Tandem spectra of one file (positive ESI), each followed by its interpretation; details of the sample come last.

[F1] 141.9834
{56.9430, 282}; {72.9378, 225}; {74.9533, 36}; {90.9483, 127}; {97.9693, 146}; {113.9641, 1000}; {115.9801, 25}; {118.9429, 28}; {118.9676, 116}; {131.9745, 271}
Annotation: Likely inorganic or metal-containing ion. Estimated probability 0.80. Eluted at 4.7 min.

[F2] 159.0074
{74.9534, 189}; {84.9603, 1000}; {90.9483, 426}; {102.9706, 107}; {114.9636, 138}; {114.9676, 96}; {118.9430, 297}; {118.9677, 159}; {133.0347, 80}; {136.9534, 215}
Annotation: Likely inorganic or metal-containing ion. Estimated probability 0.65. Eluted at 4.7 min.

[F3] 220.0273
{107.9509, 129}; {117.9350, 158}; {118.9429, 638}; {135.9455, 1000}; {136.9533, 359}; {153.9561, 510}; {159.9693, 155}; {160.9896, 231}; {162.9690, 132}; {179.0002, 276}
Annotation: Likely inorganic or metal-containing ion. Estimated probability 0.65. Eluted at 5.5 min.

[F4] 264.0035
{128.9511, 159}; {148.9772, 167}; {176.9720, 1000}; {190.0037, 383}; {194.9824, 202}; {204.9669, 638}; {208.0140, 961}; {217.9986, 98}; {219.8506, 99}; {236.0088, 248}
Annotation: Likely inorganic or metal-containing ion. Estimated probability 0.80. Eluted at 5.8 min.

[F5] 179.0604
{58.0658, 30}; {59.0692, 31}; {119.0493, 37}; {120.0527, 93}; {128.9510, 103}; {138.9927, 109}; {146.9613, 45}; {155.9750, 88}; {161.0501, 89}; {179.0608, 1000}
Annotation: Losses from the precursor: H2O to 161.0501. Low-mass fragments fit 58.0658 C3H8N+. Formula: undetermined. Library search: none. Eluted at 5.8 min.

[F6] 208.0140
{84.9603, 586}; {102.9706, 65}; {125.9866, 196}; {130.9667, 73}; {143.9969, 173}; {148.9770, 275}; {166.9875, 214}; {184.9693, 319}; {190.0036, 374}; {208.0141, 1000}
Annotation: Likely inorganic or metal-containing ion. Estimated probability 0.80. Eluted at 5.9 min.

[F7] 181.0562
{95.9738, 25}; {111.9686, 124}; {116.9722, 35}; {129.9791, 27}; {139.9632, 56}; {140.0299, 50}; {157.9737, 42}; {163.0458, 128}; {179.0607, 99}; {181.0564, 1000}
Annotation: Losses from the precursor: H2O to 163.0458. Formula: undetermined. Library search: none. Eluted at 5.9 min.

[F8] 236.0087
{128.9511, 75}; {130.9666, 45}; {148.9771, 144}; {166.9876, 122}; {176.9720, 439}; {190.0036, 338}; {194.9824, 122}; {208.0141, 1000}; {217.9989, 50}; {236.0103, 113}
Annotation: Likely inorganic or metal-containing ion. Estimated probability 0.80. Eluted at 5.9 min.

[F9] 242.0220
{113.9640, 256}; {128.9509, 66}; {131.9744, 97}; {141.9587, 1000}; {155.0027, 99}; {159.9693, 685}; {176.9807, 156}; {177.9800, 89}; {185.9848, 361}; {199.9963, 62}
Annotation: Likely inorganic or metal-containing ion. Estimated probability 0.80. Eluted at 6.0 min.

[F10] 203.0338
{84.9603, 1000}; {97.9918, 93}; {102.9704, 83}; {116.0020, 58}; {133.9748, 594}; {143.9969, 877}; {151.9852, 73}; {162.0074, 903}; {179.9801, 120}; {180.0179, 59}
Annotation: Likely calcium adduct ion: CaC5H11N2O4+. Estimated probability 0.66. Eluted at 6.0 min.

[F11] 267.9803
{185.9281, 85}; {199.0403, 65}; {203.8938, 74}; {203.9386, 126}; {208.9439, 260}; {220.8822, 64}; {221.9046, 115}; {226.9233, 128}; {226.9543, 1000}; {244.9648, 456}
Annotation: Likely inorganic or metal-containing ion. Estimated probability 0.80. Eluted at 6.0 min.

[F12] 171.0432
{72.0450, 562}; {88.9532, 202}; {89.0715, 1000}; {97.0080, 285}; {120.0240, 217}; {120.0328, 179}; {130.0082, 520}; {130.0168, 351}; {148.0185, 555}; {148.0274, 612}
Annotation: Low-mass fragments fit 89.0715 C3H9N2O+. Formula: undetermined. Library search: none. Eluted at 6.1 min.

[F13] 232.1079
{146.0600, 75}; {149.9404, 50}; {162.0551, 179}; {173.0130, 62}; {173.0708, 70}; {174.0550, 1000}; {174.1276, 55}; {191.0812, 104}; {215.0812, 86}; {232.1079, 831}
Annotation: Best ion formula, uncertain: C12H14N3O2+. The call may need more than this one scan. Estimated probability 0.82. Eluted at 6.1 min.
Assigned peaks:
  m/z 146.0600 C9H8NO+ (C3H6N2O lost)
  m/z 162.0551 C9H8NO2+ (C3H6N2 lost)
  m/z 173.0708 C10H9N2O+ (C2H5NO lost)
  m/z 174.0550 C10H8NO2+ (C2H6N2 lost)
  m/z 191.0812 C10H11N2O2+ (C2H3N lost)
  m/z 232.1079 precursor

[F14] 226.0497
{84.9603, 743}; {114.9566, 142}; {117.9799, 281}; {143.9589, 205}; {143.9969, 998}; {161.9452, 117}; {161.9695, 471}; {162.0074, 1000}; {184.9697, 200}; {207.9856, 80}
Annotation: Likely calcium adduct ion: CaC7H12N3O3+. Estimated probability 0.51. Eluted at 6.1 min.

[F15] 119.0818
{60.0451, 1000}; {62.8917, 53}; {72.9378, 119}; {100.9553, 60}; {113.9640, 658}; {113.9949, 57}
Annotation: Best ion formula, uncertain: C4H11N2O2+. Estimated probability 0.60. Eluted at 6.1 min.
Assigned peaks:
  m/z 60.0451 C2H6NO+ (C2H5NO lost)

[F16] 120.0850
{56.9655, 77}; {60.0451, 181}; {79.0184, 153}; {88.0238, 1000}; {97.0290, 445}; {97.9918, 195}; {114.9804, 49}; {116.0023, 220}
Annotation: Formula: undetermined. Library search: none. Eluted at 6.1 min.

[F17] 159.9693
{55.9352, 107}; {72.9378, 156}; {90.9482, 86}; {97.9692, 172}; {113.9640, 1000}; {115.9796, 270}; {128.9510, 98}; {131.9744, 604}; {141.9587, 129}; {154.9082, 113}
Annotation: Likely inorganic or metal-containing ion. Estimated probability 0.80. Eluted at 6.2 min.

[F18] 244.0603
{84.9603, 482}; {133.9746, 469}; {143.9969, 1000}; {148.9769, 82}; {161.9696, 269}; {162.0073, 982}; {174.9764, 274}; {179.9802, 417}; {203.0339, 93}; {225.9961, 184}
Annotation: Likely calcium adduct ion: CaC7H17O5Na+. Estimated probability 0.55. Eluted at 6.3 min.

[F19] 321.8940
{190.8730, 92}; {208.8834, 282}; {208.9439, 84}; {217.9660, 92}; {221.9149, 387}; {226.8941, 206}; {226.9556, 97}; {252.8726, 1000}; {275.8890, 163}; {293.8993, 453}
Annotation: Likely inorganic or metal-containing ion. Estimated probability 0.80. Eluted at 6.3 min.

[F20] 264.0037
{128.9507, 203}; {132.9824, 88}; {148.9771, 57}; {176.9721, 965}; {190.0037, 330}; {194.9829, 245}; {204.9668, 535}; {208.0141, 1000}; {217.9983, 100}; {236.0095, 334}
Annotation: Likely inorganic or metal-containing ion. Estimated probability 0.80. Eluted at 6.3 min.

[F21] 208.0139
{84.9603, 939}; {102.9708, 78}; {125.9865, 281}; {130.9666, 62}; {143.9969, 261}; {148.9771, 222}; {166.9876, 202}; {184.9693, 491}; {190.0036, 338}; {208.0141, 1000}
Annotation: Likely inorganic or metal-containing ion. Estimated probability 0.80. Eluted at 6.3 min.

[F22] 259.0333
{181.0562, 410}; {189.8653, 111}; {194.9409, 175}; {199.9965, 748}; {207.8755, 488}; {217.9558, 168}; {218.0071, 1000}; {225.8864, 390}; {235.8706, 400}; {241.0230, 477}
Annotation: Losses from the precursor: H2O to 241.0230. Formula: undetermined. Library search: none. Eluted at 6.4 min.

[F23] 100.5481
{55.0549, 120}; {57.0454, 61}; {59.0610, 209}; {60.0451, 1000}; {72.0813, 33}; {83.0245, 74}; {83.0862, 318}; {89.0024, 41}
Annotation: Formula: undetermined. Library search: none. Eluted at 6.4 min.

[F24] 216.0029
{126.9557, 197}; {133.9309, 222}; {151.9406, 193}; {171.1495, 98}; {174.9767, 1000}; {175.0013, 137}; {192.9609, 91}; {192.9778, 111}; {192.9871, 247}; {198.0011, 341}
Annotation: Likely inorganic or metal-containing ion. Estimated probability 0.80. Eluted at 6.4 min.

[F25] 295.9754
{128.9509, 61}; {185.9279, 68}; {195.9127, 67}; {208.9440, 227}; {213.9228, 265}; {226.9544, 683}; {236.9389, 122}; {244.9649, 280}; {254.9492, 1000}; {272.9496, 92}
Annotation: Likely inorganic or metal-containing ion. Estimated probability 0.80. Eluted at 6.4 min.

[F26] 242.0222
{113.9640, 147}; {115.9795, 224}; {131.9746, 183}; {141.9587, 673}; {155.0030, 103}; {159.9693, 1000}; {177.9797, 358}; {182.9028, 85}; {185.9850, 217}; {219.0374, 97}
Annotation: Likely inorganic or metal-containing ion. Estimated probability 0.80. Eluted at 6.4 min.

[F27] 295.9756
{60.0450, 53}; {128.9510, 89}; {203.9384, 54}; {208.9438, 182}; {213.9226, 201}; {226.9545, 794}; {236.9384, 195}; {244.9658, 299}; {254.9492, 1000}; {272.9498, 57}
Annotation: Likely inorganic or metal-containing ion. Estimated probability 0.80. Eluted at 6.8 min.

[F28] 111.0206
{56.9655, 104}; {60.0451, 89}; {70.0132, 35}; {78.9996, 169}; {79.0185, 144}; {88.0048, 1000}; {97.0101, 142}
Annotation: Formula: undetermined. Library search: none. Eluted at 6.8 min.

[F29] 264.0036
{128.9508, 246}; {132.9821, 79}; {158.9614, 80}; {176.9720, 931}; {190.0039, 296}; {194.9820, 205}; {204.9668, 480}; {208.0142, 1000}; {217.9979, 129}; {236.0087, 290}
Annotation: Likely inorganic or metal-containing ion. Estimated probability 0.80. Eluted at 6.8 min.

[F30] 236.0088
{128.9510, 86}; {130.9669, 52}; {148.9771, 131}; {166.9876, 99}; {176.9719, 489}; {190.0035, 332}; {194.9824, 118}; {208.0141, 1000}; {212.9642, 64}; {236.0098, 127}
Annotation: Likely inorganic or metal-containing ion. Estimated probability 0.80. Eluted at 6.9 min.

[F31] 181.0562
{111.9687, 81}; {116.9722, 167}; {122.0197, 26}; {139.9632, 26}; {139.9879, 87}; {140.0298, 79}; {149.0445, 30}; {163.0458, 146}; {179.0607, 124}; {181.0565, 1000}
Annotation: Losses from the precursor: H2O to 163.0458. Formula: undetermined. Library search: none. Eluted at 6.9 min.

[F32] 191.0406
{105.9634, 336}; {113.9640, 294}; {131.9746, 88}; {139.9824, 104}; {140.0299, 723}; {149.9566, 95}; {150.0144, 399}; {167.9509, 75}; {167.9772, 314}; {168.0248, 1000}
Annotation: Formula: undetermined. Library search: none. Eluted at 6.9 min.

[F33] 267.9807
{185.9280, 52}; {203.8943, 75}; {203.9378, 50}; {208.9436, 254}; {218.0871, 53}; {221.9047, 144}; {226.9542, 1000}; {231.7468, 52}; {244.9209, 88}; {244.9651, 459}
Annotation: Likely inorganic or metal-containing ion. Estimated probability 0.80. Eluted at 6.9 min.

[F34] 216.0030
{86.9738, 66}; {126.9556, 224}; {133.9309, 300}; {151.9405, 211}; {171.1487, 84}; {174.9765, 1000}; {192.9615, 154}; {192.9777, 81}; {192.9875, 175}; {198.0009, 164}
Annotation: Likely inorganic or metal-containing ion. Estimated probability 0.80. Eluted at 7.1 min.

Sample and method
Instrument: Q Exactive
Run details: method: C18 reversed phase UPLC, positive mode, Q Exactive; run type: blank
Dataset: Massive Cotton pos gutcontent faeces
Repository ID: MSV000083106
